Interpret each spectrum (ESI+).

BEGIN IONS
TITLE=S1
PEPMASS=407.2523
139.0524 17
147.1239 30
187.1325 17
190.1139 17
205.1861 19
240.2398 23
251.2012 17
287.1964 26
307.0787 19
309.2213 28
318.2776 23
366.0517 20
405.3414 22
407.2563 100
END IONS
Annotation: Small ions: 147.1239 C5H15N4O+. No formula scored well. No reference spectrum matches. Elutes at 4.8 min.

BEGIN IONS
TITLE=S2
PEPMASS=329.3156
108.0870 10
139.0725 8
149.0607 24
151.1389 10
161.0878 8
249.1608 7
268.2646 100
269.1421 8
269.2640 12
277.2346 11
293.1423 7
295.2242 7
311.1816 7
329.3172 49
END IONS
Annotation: Ion formula probably C19H41N2O2+. Estimated probability 0.78. Elutes at 5.5 min.
Fragment ions: 329.3172: C19H41N2O2+ precursor; 268.2646: C17H34NO+ loss of C2H7NO
Candidates for C19H40N2O2 [M+H]+, with the chance of each: N,N-dimethyl-3-(tetradecanoylamino)propan-1-amine oxide, CCCCCCCCCCCCCC(=O)NCCC[N+](C)(C)[O-] 0.30; something else 0.70

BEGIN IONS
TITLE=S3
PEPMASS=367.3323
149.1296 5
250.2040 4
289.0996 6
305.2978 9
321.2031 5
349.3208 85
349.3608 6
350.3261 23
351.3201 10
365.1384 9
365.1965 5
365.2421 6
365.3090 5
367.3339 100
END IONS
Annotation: Ion formula probably C22H43N2O2+. Estimated probability 0.54. Elutes at 5.0 min.
Fragment ions: 367.3339: C22H43N2O2+ precursor; 349.3208: C22H41N2O+ loss of H2O; 149.1296: C6H17N2O2+

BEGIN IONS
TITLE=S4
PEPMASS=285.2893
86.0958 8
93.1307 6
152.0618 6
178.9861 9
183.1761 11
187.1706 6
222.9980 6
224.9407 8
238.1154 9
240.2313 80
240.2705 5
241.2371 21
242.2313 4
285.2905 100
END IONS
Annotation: C17H37N2O+; most likely C17H36N2O as [M+H]+. No structure assigned. A better scan would help confirm this. Estimated probability 0.77. Elutes at 4.8 min.
Fragment ions: 285.2905: C17H37N2O+ precursor; 240.2705: C16H34N+ loss of CH3NO; 240.2313: C15H30NO+ loss of C2H7N; 86.0958: C5H12N+
Candidates for C17H36N2O [M+H]+, with the chance of each: N-[3-(Dimethylamino)propyl]dodecanamide, CCCCCCCCCCCC(=O)NCCCN(C)C 0.15; something else 0.85

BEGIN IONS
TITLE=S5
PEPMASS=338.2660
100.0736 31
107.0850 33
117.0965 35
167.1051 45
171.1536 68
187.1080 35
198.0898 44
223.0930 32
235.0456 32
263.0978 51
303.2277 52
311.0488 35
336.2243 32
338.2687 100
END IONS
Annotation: Ion formula probably C18H37NNaO3+. This ion alone may not settle the call. Elutes at 5.0 min.

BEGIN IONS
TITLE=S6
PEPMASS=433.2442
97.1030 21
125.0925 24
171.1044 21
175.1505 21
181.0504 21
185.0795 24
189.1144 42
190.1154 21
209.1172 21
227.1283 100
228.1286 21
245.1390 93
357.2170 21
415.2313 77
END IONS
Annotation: Composition C21H37O9+; not identified further. A better scan would help confirm this. Much of the strong signal is not assigned to this ion. Elutes at 4.4 min.

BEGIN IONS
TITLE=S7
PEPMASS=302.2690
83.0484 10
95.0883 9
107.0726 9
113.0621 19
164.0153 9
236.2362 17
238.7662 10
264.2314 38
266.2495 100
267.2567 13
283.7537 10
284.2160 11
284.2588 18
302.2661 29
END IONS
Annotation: Ion formula probably C17H36NO3+. Estimated probability 0.75. Elutes at 4.7 min.
Fragment ions: 302.2661: C17H36NO3+ precursor; 284.2588: C17H34NO2+ loss of H2O; 266.2495: C17H32NO+ loss of 2 H2O; 236.2362: C16H30N+ loss of CH6O3; 83.0484: C5H7O+

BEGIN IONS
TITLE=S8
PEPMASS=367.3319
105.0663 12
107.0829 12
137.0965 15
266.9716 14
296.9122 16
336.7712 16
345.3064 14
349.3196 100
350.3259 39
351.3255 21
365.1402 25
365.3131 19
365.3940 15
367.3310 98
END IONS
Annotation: Ion formula probably C22H43N2O2+. A better scan would help confirm this. Elutes at 5.0 min.

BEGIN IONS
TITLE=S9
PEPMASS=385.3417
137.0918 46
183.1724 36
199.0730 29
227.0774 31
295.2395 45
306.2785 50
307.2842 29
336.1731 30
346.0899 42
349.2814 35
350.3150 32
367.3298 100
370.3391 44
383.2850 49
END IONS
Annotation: Ion formula probably C22H45N2O3+. This ion alone may not settle the call. Much of the strong signal is not assigned to this ion. Elutes at 4.9 min.

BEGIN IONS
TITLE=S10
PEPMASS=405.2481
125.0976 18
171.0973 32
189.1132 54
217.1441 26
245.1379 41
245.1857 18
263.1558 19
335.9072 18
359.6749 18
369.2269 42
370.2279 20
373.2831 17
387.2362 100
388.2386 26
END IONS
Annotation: Ion formula probably C21H35F2O5+. A better scan would help confirm this. Elutes at 4.3 min.

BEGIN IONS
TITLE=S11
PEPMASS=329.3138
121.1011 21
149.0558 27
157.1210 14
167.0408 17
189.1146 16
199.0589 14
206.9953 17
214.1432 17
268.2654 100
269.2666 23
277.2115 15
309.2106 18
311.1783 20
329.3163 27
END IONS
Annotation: Ion formula probably C19H41N2O2+. A better scan would help confirm this. Much of the strong signal is not assigned to this ion. Elutes at 5.5 min.

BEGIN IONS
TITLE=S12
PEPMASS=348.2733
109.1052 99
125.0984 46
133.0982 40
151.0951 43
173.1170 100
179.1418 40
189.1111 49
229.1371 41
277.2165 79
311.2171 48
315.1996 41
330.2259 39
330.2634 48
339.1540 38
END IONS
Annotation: Ion formula probably C18H38NO5+. A better scan would help confirm this. Much of the strong signal is not assigned to this ion. Elutes at 4.3 min.

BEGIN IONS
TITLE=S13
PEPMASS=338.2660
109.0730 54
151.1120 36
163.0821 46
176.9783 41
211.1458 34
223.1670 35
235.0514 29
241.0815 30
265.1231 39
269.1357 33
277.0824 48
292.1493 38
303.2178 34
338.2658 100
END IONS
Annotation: Ion formula probably C18H37NNaO3+. This ion alone may not settle the call. Elutes at 5.0 min.

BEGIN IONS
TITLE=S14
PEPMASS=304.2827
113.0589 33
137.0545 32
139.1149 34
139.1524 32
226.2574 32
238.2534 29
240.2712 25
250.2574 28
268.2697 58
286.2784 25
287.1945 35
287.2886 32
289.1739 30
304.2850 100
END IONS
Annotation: Ion formula probably C17H38NO3+. A better scan would help confirm this. Much of the strong signal is not assigned to this ion. Elutes at 5.1 min.

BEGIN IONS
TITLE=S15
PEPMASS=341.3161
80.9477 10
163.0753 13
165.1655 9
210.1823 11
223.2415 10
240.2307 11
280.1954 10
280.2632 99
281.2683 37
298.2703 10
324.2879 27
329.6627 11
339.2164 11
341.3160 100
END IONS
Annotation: Ion formula probably C20H41N2O2+. Estimated probability 0.54. Elutes at 5.4 min.
Fragment ions: 341.3160: C20H41N2O2+ precursor; 324.2879: C20H38NO2+ loss of NH3; 280.2632: C18H34NO+ loss of C2H7NO; 240.2307: C15H30NO+; 223.2415: C16H31+

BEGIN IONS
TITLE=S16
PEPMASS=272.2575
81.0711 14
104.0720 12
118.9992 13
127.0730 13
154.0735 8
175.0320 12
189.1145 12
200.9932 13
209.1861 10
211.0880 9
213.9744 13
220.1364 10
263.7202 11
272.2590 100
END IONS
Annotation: Composition C16H34NO2+; not identified further. A better scan would help confirm this. Elutes at 5.0 min.

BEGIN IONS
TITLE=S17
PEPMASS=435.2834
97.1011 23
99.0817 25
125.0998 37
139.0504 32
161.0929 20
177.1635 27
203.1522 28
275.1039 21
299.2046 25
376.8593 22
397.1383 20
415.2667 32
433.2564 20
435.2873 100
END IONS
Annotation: Small ions: 99.0817 C6H11O+, 97.1011 C7H13+. No formula scored well. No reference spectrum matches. Elutes at 4.9 min.

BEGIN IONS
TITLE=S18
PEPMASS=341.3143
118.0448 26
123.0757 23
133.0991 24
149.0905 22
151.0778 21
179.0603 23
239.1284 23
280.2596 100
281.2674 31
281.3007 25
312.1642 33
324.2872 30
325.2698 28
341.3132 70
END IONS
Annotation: Neutral losses: NH3 to 324.2872. No formula scored well. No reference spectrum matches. Elutes at 5.5 min.

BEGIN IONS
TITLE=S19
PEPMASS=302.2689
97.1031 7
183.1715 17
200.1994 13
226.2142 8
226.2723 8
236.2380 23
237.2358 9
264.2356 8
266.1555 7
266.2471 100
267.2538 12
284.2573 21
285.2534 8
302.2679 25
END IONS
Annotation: Composition C17H36NO3+; not identified further. A better scan would help confirm this. Estimated probability 0.91. Elutes at 4.7 min.
Fragment ions: 302.2679: C17H36NO3+ precursor; 284.2573: C17H34NO2+ loss of H2O; 266.2471: C17H32NO+ loss of 2 H2O; 236.2380: C16H30N+ loss of CH6O3; 200.1994: C12H26NO+

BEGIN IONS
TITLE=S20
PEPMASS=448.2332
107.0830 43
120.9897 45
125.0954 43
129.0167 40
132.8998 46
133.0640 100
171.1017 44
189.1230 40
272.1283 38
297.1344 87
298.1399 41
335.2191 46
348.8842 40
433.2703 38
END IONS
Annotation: Ion formula probably C24H34NO7+. This ion alone may not settle the call. Elutes at 5.1 min.

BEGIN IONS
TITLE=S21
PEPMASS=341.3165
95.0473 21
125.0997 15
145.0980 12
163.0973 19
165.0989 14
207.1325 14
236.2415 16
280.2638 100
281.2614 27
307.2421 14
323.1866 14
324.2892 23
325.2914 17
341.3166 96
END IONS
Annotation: Ion formula probably C20H41N2O2+. Elutes at 5.5 min.

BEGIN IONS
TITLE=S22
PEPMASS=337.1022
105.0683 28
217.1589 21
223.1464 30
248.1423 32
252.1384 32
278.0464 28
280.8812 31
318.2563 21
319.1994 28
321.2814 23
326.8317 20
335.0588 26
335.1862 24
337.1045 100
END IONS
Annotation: Ion formula probably C18H18NaO5+. This ion alone may not settle the call. Much of the strong signal is not assigned to this ion. Elutes at 4.3 min.

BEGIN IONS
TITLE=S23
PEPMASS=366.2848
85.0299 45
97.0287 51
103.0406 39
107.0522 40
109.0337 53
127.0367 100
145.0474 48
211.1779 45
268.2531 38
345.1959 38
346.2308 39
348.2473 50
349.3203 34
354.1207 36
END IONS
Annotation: Ion formula probably C18H40NO6+. Much of the strong signal is not assigned to this ion. Elutes at 5.4 min.

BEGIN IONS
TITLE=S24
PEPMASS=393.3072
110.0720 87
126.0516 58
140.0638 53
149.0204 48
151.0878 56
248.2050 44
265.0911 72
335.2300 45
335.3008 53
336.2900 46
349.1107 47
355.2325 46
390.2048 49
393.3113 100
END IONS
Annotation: Ion formula probably C21H42N2NaO3+. This ion alone may not settle the call. Elutes at 5.4 min.

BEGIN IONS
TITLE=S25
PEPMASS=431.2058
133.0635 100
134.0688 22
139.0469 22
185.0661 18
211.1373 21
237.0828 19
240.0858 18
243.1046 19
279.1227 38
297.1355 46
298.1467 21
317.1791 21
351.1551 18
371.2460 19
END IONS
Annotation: Ion formula probably C24H31O7+. A better scan would help confirm this. Much of the strong signal is not assigned to this ion. Elutes at 5.1 min.

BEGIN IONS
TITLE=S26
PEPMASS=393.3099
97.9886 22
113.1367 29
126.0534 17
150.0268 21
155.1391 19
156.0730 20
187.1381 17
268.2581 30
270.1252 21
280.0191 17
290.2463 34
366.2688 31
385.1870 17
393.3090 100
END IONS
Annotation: Composition C21H42N2NaO3+; not identified further. This ion alone may not settle the call. Much of the strong signal is not assigned to this ion. Elutes at 5.4 min.

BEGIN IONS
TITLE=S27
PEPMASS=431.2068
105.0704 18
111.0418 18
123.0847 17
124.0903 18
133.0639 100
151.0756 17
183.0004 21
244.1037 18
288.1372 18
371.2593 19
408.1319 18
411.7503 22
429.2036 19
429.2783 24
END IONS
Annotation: Ion formula probably C24H31O7+. Much of the strong signal is not assigned to this ion. Elutes at 5.1 min.

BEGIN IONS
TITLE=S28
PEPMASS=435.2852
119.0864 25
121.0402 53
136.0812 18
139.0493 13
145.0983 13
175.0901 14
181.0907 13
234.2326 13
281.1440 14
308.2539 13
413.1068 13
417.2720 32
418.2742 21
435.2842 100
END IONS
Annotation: Ion formula probably C24H39N2O5+. A better scan would help confirm this. Elutes at 5.4 min.

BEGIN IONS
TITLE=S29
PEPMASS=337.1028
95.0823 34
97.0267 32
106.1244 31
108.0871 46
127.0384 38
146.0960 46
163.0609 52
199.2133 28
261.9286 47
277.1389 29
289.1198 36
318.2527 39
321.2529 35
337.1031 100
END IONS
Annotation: Ion formula probably C18H18NaO5+. This ion alone may not settle the call. Elutes at 4.7 min.

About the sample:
Species: Homo sapiens
Mass spectrometer: maXis
Study design: Skin swabs from healthy volunteers were collected weekly over 9 weeks while beauty product use was stopped, then a set of common products was applied, then normal routines resumed. The study asks how personal care products change skin chemistry and how long their ingredients persist.
Sample: time: week 9; material: skin swab, Arm; clinical group: healthy; method: C18 positive ESI, maXis Q-TOF; treatment: personal products resumed
Project: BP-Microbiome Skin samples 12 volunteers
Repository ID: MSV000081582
